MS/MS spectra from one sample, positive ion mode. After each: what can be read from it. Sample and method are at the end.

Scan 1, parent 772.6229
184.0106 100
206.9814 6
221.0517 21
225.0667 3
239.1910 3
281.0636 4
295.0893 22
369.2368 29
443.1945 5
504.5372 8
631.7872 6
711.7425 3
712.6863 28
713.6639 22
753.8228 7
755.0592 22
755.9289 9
Best ion formula, uncertain: C44H87NO7P+. A better scan would help confirm this. Some main peaks are unassigned, so the spectrum may be mixed. RT = 3980 s

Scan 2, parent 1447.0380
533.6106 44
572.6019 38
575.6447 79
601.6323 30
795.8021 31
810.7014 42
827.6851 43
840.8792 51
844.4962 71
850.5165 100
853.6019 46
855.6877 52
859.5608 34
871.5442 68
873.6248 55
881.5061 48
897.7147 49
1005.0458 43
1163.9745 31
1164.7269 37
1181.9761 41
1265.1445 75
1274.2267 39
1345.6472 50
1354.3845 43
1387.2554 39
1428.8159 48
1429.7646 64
Best ion formula, uncertain: C79H150NO17P2+. Some main peaks are unassigned, so the spectrum may be mixed. RT = 4019 s

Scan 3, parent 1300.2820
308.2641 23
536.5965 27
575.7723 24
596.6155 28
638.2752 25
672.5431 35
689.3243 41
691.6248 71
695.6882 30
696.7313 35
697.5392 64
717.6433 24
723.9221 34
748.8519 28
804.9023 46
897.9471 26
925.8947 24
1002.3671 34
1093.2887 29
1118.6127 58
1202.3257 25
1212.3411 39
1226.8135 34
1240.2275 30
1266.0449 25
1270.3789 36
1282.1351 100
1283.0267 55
Best ion formula, uncertain: C84H167N2O6+. This ion alone may not settle the call. Some main peaks are unassigned, so the spectrum may be mixed. RT = 3943 s

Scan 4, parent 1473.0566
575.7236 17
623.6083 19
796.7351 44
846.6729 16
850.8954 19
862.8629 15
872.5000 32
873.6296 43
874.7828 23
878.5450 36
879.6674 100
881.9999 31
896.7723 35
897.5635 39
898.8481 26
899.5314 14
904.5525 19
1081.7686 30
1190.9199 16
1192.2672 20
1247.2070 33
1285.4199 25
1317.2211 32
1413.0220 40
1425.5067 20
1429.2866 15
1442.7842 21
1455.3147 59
Best ion formula, uncertain: C81H152NO17P2+. A better scan would help confirm this. Some main peaks are unassigned, so the spectrum may be mixed. RT = 4011 s

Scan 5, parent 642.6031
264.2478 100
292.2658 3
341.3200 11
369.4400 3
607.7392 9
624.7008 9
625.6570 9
Ion formula C39H80NO5+; adduct and structure open. Some main peaks are unassigned, so the spectrum may be mixed. RT = 3915 s

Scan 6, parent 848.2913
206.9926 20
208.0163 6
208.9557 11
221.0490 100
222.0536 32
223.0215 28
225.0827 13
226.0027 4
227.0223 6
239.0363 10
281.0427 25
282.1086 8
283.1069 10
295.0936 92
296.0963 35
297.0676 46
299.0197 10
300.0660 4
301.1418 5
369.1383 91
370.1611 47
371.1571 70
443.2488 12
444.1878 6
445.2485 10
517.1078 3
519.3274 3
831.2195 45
Reads as siloxane background ion. A better scan would help confirm this. RT = 3985 s

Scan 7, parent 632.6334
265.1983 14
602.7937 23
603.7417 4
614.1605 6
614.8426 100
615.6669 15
Reads as inorganic or metal-containing ion. RT = 3931 s

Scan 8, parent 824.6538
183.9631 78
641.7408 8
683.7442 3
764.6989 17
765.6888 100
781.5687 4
Best ion formula, uncertain: C48H91NO7P+. A better scan would help confirm this. RT = 4013 s

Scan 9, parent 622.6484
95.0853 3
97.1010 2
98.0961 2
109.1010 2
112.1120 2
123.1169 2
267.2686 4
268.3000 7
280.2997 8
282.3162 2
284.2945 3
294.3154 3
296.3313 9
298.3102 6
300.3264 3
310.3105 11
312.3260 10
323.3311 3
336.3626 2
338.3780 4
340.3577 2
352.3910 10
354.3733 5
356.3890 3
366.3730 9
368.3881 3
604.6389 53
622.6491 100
Likely formula C41H83NO2 ([M+H]+, ion C41H84NO2+). A better scan would help confirm this. RT = 3981 s.
Fragment ions: 95.0853: C7H11+; 97.1010: C7H13+; 98.0961: C6H12N+; 109.1010: C8H13+; 267.2686: C18H35O+; 268.3000: C18H38N+; 280.2997: C19H38N+; 284.2945: C18H38NO+; 294.3154: C20H40N+; 296.3313: C20H42N+; 298.3102: C19H40NO+; 300.3264: C19H42NO+; 310.3105: C20H40NO+; 312.3260: C20H42NO+; 323.3311: C22H43O+; 336.3626: C23H46N+; 338.3780: C23H48N+; 340.3577: C22H46NO+; 354.3733: C23H48NO+; 356.3890: C23H50NO+; 366.3730: C24H48NO+; 368.3881: C24H50NO+; 604.6389: C41H82NO+ (H2O lost); 622.6491: C41H84NO2+ precursor

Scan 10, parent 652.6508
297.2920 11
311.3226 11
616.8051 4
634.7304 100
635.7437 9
Reads as inorganic or metal-containing ion. RT = 3940 s

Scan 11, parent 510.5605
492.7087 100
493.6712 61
Ion formula C34H72NO+; adduct and structure open. A better scan would help confirm this. RT = 3978 s

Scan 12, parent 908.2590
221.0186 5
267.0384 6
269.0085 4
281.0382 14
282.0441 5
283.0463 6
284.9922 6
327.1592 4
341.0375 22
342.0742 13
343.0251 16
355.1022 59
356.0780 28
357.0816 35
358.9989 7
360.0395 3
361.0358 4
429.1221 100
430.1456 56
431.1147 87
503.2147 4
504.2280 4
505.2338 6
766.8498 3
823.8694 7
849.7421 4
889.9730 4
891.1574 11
Reads as siloxane background ion. A better scan would help confirm this. RT = 3988 s

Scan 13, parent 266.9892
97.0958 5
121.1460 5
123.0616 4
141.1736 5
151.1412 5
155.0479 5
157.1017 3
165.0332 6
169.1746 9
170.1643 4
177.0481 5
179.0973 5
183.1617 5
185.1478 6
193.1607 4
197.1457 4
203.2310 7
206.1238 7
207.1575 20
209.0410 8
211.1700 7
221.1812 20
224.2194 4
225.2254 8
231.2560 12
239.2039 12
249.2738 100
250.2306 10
Reads as inorganic or metal-containing ion. A better scan would help confirm this. RT = 3973 s

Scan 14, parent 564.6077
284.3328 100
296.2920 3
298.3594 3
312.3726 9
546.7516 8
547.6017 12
Ion formula C38H78NO+; adduct and structure open. A better scan would help confirm this. RT = 4015 s

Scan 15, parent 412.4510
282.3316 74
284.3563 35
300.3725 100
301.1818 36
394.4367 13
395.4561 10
Ion formula C27H58NO+; adduct and structure open. A better scan would help confirm this. Some main peaks are unassigned, so the spectrum may be mixed. RT = 4020 s

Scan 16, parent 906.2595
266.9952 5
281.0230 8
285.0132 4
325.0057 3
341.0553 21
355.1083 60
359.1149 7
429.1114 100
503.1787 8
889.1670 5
Reads as siloxane background ion. A better scan would help confirm this. RT = 3986 s

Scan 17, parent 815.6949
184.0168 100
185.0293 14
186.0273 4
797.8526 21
Ion formula C47H96N2O6P+; adduct and structure open. A better scan would help confirm this. RT = 4010 s

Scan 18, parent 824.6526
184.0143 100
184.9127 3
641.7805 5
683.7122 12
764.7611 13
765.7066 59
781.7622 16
Best ion formula, uncertain: C48H91NO7P+. A better scan would help confirm this. Some main peaks are unassigned, so the spectrum may be mixed. RT = 3953 s

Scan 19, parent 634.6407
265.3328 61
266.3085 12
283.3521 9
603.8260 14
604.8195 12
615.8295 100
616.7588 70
Best ion formula, uncertain: C42H82NO2+. What was isolated is the M+2 isotope of that ion. RT = 3936 s

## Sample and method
Organism: Homo sapiens
Mass spectrometer: LTQ Orbitrap Velos
Time: 12 h
Method: lipidomics LC-MS/MS, positive mode, HSS T3, LTQ Orbitrap Velos
Treatment: mock infection (no virus)
Material: primary lung fibroblasts
Data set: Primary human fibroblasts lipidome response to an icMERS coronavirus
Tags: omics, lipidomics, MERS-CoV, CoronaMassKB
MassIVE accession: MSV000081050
